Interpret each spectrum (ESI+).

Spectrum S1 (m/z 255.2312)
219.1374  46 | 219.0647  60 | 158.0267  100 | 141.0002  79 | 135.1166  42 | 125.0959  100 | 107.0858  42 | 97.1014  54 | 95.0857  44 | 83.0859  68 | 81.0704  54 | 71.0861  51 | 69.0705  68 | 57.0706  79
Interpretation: Low-mass fragments fit 125.0959 C8H13O+, 97.1014 C7H13+, 95.0857 C7H11+, 83.0859 C6H11+. Formula: undetermined. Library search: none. RT = 7.6 min

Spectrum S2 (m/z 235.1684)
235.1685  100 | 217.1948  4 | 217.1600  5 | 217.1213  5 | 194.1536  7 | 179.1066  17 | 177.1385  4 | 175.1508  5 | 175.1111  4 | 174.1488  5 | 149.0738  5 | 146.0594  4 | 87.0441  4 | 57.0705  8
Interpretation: Precursor loses C4H8 to 179.1066. Low-mass fragments fit 87.0441 C4H7O2+. Formula: undetermined. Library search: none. RT = 7.6 min

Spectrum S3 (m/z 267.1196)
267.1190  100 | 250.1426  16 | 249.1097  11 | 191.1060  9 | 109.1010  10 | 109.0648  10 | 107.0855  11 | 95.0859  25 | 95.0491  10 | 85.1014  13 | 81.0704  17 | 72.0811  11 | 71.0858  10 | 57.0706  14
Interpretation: Precursor loses H2O to 249.1097. Low-mass fragments fit 109.1010 C8H13+, 109.0648 C7H9O+, 107.0855 C8H11+, 95.0859 C7H11+, 95.0491 C6H7O+, 85.1014 C6H13+, 72.0811 C4H10N+, 71.0858 C5H11+. Formula: undetermined. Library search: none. RT = 7.6 min

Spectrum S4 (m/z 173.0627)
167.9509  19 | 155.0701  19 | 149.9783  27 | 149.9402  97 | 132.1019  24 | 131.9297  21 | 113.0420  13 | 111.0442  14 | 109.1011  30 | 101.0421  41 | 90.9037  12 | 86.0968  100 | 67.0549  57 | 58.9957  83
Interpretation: Precursor loses C2H4O2 to 113.0420. Low-mass fragments fit 111.0442 C6H7O2+, 109.1011 C8H13+. Formula: undetermined. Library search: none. RT = 7.6 min

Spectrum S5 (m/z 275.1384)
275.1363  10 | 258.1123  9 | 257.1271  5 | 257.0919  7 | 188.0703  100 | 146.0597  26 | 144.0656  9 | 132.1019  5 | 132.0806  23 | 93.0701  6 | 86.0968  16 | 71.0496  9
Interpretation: Tentatively 3-(1H-indol-3-yl)-2-(2-methylpropanamido)propanoic acid, CC(C)C(=O)NC(Cc1c[nH]c2ccccc12)C(=O)O or a related isomer (C15H18N2O3, [M+H]+). (p = 0.51). RT = 7.6 min.
Annotated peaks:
  m/z 71.0496 C4H7O+
  m/z 86.0968 C5H12N+
  m/z 93.0701 C7H9+
  m/z 132.0806 C9H10N+
  m/z 132.1019 C6H14NO2+
  m/z 144.0656 C6H10NO3+
  m/z 146.0597 C9H8NO+
  m/z 188.0703 C11H10NO2+ loss of C4H9NO
  m/z 258.1123 C15H16NO3+ loss of NH3
  m/z 275.1363 C15H19N2O3+ precursor

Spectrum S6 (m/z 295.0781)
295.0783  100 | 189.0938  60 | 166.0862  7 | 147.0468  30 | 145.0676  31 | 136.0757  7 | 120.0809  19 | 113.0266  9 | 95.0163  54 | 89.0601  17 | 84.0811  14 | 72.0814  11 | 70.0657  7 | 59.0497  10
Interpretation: Low-mass fragments fit 89.0601 C4H9O2+, 84.0811 C5H10N+. Often a marker: 89.0601 (polyethylene glycol unit), 84.0811 (lysine or pipecolate immonium); isomers are possible. Formula: undetermined. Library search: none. RT = 7.7 min

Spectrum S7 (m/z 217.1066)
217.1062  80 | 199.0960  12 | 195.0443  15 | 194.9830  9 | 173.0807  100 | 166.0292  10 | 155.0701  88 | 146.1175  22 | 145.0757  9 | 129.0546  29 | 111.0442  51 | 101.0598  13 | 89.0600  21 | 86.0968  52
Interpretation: Precursor loses H2O to 199.0960. Low-mass fragments fit 173.0807 C8H13O4+, 155.0701 C8H11O3+, 145.0757 C9H9N2+, 129.0546 C6H9O3+, 111.0442 C6H7O2+, 101.0598 C5H9O2+, 89.0600 C4H9O2+, 86.0968 C5H12N+. Often a marker: 89.0600 (polyethylene glycol unit), 86.0968 (leucine or isoleucine immonium); isomers are possible. Formula: undetermined. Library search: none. RT = 7.7 min

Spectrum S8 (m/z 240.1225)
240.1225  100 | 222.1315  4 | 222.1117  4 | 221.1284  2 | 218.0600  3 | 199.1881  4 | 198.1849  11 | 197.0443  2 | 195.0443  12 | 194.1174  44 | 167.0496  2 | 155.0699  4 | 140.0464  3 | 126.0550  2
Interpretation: Likely formula C12H17NO4 ([M+H]+, ion C12H18NO4+). (p = 0.78). RT = 7.7 min.
Annotated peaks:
  m/z 126.0550 C6H8NO2+
  m/z 155.0699 C8H11O3+ loss of C4H7NO
  m/z 194.1174 C11H16NO2+ loss of CH2O2
  m/z 222.1117 C12H16NO3+ loss of H2O
  m/z 240.1225 C12H18NO4+ precursor

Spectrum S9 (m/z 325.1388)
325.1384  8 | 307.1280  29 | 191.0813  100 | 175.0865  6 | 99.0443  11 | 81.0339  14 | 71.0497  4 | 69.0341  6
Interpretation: [M+H]+ of C15H20N2O6, probably Quinoxalinedione + 2Methyl +, Cc1cc2[nH]c(=O)c(=O)n(CC(O)C(O)C(O)CO)c2cc1C. Likely class: Diazanaphthalenes. (p = 0.84). RT = 7.7 min.
Candidates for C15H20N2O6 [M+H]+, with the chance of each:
  Quinoxalinedione + 2Methyl +, Cc1cc2[nH]c(=O)c(=O)n(CC(O)C(O)C(O)CO)c2cc1C (84%)
  none of these (16%)
Annotated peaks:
  m/z 69.0341 C4H5O+
  m/z 71.0497 C4H7O+
  m/z 81.0339 C5H5O+
  m/z 99.0443 C5H7O2+
  m/z 175.0865 C10H11N2O+
  m/z 191.0813 C10H11N2O2+ (piece *n1c(=O)c(=O)[nH]c2cc(C)c(C)cc21)
  m/z 307.1280 C15H19N2O5+ loss of H2O
  m/z 325.1384 C15H21N2O6+ precursor

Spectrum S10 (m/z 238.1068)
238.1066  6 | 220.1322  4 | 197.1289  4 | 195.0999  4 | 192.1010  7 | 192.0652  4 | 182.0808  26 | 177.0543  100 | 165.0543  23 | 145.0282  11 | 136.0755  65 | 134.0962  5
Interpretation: [M+H]+ of C12H15NO4, probably 3-(4-hydroxyphenyl)-2-(propanoylamino)propanoic acid, CCC(=O)NC(Cc1ccc(O)cc1)C(=O)O. Likely class: Carboxylic acids and derivatives. (p = 0.77). RT = 7.7 min.
Candidates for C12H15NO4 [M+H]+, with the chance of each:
  3-(4-hydroxyphenyl)-2-(propanoylamino)propanoic acid, CCC(=O)NC(Cc1ccc(O)cc1)C(=O)O (77%)
  none of these (23%)
Annotated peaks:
  m/z 134.0962 C9H12N+
  m/z 136.0755 C8H10NO+ tyrosine immonium
  m/z 145.0282 C9H5O2+ loss of C3H11NO2
  m/z 165.0543 C9H9O3+ (piece *C(Cc1ccc(O)cc1)C(=O)O)
  m/z 177.0543 C10H9O3+ loss of C2H7NO
  m/z 182.0808 C9H12NO3+ (piece *NC(Cc1ccc(O)cc1)C(=O)O)
  m/z 192.0652 C10H10NO3+ loss of C2H6O
  m/z 192.1010 C11H14NO2+ loss of CH2O2
  m/z 238.1066 C12H16NO4+ precursor

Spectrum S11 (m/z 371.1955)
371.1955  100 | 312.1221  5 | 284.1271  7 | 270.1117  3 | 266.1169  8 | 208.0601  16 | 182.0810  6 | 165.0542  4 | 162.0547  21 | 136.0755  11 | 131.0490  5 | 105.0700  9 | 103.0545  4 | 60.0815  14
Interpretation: Likely formula C21H27N2O4 ([M]+, ion C21H27N2O4+). (p = 0.82). RT = 7.7 min.
Candidates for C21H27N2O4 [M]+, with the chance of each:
  C[N+](C)(C)C(Cc1ccccc1)C(=O)NC(Cc1ccc(O)cc1)C(=O)O (in silico) (21%)
  none of these (79%)
Annotated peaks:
  m/z 60.0815 C3H10N+
  m/z 103.0545 C8H7+
  m/z 105.0700 C8H9+
  m/z 131.0490 C9H7O+
  m/z 136.0755 C8H10NO+
  m/z 162.0547 C9H8NO2+
  m/z 165.0542 C9H9O3+
  m/z 182.0810 C9H12NO3+
  m/z 208.0601 C10H10NO4+
  m/z 266.1169 C17H16NO2+
  m/z 270.1117 C16H16NO3+
  m/z 284.1271 C17H18NO3+ loss of C4H9NO
  m/z 312.1221 C18H18NO4+ loss of C3H9N
  m/z 371.1955 C21H27N2O4+ precursor

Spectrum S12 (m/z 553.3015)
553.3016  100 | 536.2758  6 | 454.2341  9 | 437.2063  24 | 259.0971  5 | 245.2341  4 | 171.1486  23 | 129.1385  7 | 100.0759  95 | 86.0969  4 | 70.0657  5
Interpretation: Low-mass fragments fit 129.1385 C7H17N2+, 100.0759 C5H10NO+. Candidate ion formulas, none certain: C30H41N4O6+ 0.40. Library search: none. RT = 7.7 min

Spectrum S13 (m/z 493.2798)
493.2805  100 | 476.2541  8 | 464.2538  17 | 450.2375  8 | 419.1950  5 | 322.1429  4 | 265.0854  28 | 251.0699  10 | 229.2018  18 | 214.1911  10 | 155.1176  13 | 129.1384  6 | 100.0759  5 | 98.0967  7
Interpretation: Tentatively O=C1C2c3cc(ccc3OC2c2ccc(O)cc2)C2CC(O)=NCCCN1CCCCNCCCN2 or a related isomer (C28H36N4O4, [M+H]+). Likely class: 2-arylbenzofuran flavonoids. (p = 0.52). RT = 7.7 min.
Candidates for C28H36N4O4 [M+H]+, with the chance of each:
  O=C1C2c3cc(ccc3OC2c2ccc(O)cc2)C2CC(O)=NCCCN1CCCCNCCCN2 (35%)
  O=C1CC2NCCCNCCCCN(CCCN1)C(=O)C=Cc1ccc(O)c(c1)Oc1ccc2cc1 (12%)
  O=C1CC2NCCCNCCCCN(CCCN1)C(=O)C1c3c(cccc32)OC1c1ccc(O)cc1 (11%)
  O=C1CC2NCCCCNCCCN(CCCN1)C(=O)C1c3cc2ccc3OC1c1ccc(O)cc1 (6%)
  none of these (36%)
Annotated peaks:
  m/z 98.0967 C6H12N+
  m/z 100.0759 C5H10NO+
  m/z 129.1384 C7H17N2+
  m/z 155.1176 C8H15N2O+
  m/z 214.1911 C11H24N3O+
  m/z 229.2018 C11H25N4O+
  m/z 251.0699 C16H11O3+
  m/z 265.0854 C17H13O3+
  m/z 322.1429 C20H20NO3+
  m/z 450.2375 C26H32N3O4+ loss of C2H5N
  m/z 464.2538 C27H34N3O4+ loss of CH3N
  m/z 476.2541 C28H34N3O4+ loss of NH3
  m/z 493.2805 C28H37N4O4+ precursor

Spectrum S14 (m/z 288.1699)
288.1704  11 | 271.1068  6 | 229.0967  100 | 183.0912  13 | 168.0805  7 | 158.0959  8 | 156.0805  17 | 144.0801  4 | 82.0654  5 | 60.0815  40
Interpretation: Likely formula C16H22N3O2 ([M]+, ion C16H22N3O2+). (p = 0.80). RT = 7.7 min.
Candidates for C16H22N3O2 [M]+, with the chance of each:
  C[N+](C)(C)CC1NC(C(=O)O)Cc2c1[nH]c1ccccc21 (in silico) (20%)
  none of these (80%)
Annotated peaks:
  m/z 60.0815 C3H10N+
  m/z 82.0654 C5H8N+
  m/z 144.0801 C10H10N+
  m/z 156.0805 C11H10N+
  m/z 158.0959 C11H12N+
  m/z 168.0805 C12H10N+
  m/z 183.0912 C12H11N2+
  m/z 229.0967 C13H13N2O2+ loss of C3H9N
  m/z 288.1704 C16H22N3O2+ precursor

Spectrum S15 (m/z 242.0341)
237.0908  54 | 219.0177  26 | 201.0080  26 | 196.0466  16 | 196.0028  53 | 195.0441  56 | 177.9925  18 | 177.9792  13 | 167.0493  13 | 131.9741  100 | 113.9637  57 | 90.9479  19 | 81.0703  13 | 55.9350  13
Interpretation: Low-mass fragments fit 81.0703 C6H9+. Formula: undetermined. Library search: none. RT = 7.7 min

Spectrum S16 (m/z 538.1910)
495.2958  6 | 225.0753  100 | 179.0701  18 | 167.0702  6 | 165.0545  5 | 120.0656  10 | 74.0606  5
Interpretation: Tentative composition C25H32NO12+. (p = 0.77). RT = 7.7 min.
Annotated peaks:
  m/z 74.0606 C3H8NO+
  m/z 120.0656 C4H10NO3+
  m/z 165.0545 C9H9O3+
  m/z 167.0702 C9H11O3+
  m/z 179.0701 C10H11O3+
  m/z 225.0753 C11H13O5+

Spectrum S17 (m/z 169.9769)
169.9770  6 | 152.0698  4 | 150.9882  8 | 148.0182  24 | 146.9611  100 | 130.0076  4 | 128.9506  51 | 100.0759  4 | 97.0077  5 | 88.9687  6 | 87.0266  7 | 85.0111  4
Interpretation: Reads as iron adduct ion (FeC4H6N2O2+). (p = 0.77). RT = 7.8 min

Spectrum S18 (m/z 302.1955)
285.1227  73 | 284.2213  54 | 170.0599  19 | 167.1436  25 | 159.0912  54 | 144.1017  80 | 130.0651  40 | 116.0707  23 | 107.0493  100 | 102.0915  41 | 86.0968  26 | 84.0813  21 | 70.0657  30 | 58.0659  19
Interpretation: Likely formula C15H27NO5 ([M+H]+, ion C15H28NO5+). (p = 0.81). RT = 7.8 min.
Annotated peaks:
  m/z 58.0659 C3H8N+
  m/z 70.0657 C4H8N+
  m/z 84.0813 C5H10N+
  m/z 86.0968 C5H12N+
  m/z 102.0915 C5H12NO+
  m/z 107.0493 C7H7O+
  m/z 116.0707 C5H10NO2+
  m/z 130.0651 C9H8N+
  m/z 144.1017 C7H14NO2+
  m/z 167.1436 C11H19O+

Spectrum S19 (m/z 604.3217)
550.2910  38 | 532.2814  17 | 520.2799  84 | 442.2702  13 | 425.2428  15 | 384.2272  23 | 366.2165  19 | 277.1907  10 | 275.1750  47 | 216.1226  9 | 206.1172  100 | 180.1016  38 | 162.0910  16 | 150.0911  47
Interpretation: Precursor loses 3 H2O to 550.2910, C6H10O5 to 442.2702. Candidate ion formulas, none certain: C31H46N3O9+ 0.69. The first would be C31H45N3O9 as [M+H]+. Under C31H46N3O9+: assigned ions: 550.2910 C31H40N3O6+, 532.2814 C31H38N3O5+, 520.2799 C30H38N3O5+, 442.2702 C25H36N3O4+, 425.2428 C25H33N2O4+, 384.2272 C22H30N3O3+, 366.2165 C22H28N3O2+, 277.1907 C16H25N2O2+, 275.1750 C16H23N2O2+, 216.1226 C10H18NO4+, 206.1172 C12H16NO2+, 180.1016 C10H14NO2+, 162.0910 C10H12NO+, 150.0911 C9H12NO+. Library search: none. RT = 7.8 min

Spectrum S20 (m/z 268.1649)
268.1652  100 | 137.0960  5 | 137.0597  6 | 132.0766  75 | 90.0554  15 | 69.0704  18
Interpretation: Likely formula C13H21N3O3 ([M+H]+, ion C13H22N3O3+). Likely class: Carboxylic acids and derivatives. (p = 0.74). RT = 7.8 min.
Annotated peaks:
  m/z 69.0704 C5H9+
  m/z 90.0554 C3H8NO2+
  m/z 132.0766 C4H10N3O2+
  m/z 137.0597 C8H9O2+
  m/z 137.0960 C9H13O+
  m/z 268.1652 C13H22N3O3+ precursor

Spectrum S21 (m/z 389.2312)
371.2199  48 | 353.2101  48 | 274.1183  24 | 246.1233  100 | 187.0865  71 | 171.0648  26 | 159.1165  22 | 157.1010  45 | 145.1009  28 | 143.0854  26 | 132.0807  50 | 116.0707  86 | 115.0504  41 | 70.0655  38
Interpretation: Precursor loses 2 H2O to 353.2101. Low-mass fragments fit 159.1165 C12H15+, 157.1010 C12H13+, 145.1009 C11H13+, 143.0854 C11H11+, 132.0807 C9H10N+, 116.0707 C5H10NO2+, 115.0504 C4H7N2O2+, 70.0655 C4H8N+. Often a marker: 70.0655 (proline immonium); isomers are possible. Formula: undetermined. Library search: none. RT = 7.8 min

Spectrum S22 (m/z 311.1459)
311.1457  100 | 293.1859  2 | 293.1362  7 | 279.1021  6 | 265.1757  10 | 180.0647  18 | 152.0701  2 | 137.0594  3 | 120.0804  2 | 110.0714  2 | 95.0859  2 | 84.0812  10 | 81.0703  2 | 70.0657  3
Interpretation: Precursor loses H2O to 293.1362. Low-mass fragments fit 120.0804 C8H10N+, 110.0714 C5H8N3+, 95.0859 C7H11+, 84.0812 C5H10N+, 81.0703 C6H9+. Often a marker: 84.0812 (lysine or pipecolate immonium); isomers are possible. Formula: undetermined. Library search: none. RT = 7.8 min

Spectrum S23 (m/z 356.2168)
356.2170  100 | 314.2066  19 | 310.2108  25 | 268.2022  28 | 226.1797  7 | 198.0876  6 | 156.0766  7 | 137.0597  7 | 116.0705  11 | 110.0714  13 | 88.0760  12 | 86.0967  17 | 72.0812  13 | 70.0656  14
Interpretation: Tentative composition C17H30N3O5+. (p = 0.55). RT = 7.8 min.
Annotated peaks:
  m/z 70.0656 C4H8N+
  m/z 72.0812 C4H10N+
  m/z 86.0967 C5H12N+
  m/z 88.0760 C4H10NO+
  m/z 110.0714 C5H8N3+
  m/z 116.0705 C5H10NO2+
  m/z 137.0597 C8H9O2+
  m/z 156.0766 C6H10N3O2+
  m/z 198.0876 C8H12N3O3+
  m/z 226.1797 C13H24NO2+
  m/z 268.2022 C14H26N3O2+ loss of C3H4O3
  m/z 314.2066 C15H28N3O4+ loss of C2H2O
  m/z 356.2170 C17H30N3O5+ precursor

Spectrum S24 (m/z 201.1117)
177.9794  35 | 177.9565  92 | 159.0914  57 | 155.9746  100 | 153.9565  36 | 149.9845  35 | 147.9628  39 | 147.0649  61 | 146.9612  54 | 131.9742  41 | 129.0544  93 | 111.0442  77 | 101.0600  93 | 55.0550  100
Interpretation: The ion is C10H17O4+. RT = 7.8 min

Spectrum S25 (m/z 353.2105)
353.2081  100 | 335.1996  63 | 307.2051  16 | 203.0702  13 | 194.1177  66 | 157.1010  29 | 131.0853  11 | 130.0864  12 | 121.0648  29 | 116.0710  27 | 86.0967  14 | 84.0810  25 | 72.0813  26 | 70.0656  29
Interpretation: Precursor loses H2O to 335.1996, CH2O2 to 307.2051. Low-mass fragments fit 157.1010 C12H13+, 131.0853 C10H11+, 130.0864 C6H12NO2+, 121.0648 C8H9O+, 116.0710 C5H10NO2+, 86.0967 C5H12N+, 84.0810 C5H10N+. Often a marker: 86.0967 (leucine or isoleucine immonium), 84.0810 (lysine or pipecolate immonium); isomers are possible. Formula: undetermined. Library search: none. RT = 7.8 min

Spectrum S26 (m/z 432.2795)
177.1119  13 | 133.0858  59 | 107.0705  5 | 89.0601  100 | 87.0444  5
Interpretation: [M+NH4]+ of C18H38O10, probably Nonaethylene glycol, OCCOCCOCCOCCOCCOCCOCCOCCOCCO. Likely class: Organooxygen compounds. (p = 0.87). RT = 7.8 min.
Candidates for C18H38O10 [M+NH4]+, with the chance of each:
  Nonaethylene glycol, OCCOCCOCCOCCOCCOCCOCCOCCOCCO (87%)
  none of these (13%)
Annotated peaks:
  m/z 87.0444 C4H7O2+
  m/z 89.0601 C4H9O2+ (piece *CCOCCO)
  m/z 107.0705 C4H11O3+ (piece *OCCOCCO)
  m/z 133.0858 C6H13O3+ (piece *CCOCCOCCO)
  m/z 177.1119 C8H17O4+ (piece *CCOCCOCCOCCO)

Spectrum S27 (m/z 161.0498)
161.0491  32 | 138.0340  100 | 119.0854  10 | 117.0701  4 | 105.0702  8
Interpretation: Formula: undetermined. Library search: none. RT = 7.8 min

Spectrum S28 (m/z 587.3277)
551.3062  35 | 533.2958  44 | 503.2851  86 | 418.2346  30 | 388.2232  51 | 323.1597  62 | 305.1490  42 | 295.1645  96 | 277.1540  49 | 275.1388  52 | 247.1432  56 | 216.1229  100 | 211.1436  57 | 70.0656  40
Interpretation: Formula: undetermined. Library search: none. RT = 7.8 min

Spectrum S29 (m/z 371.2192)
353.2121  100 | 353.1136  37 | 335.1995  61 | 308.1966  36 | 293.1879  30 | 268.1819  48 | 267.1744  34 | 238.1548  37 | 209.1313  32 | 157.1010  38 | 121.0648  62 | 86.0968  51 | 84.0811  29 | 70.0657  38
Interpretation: Precursor loses 2 H2O to 335.1995. Low-mass fragments fit 157.1010 C12H13+, 121.0648 C8H9O+, 86.0968 C5H12N+, 84.0811 C5H10N+. Often a marker: 86.0968 (leucine or isoleucine immonium), 84.0811 (lysine or pipecolate immonium); isomers are possible. Formula: undetermined. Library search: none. RT = 7.8 min

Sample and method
Organism: Mus musculus
This injection: treatment: high-fat diet
Study: The effect of Hyperoside in High-fat Fed mus on Metabolism
Tags: hyperin, intestinal flora, transcriptomics, metabolomics
Repository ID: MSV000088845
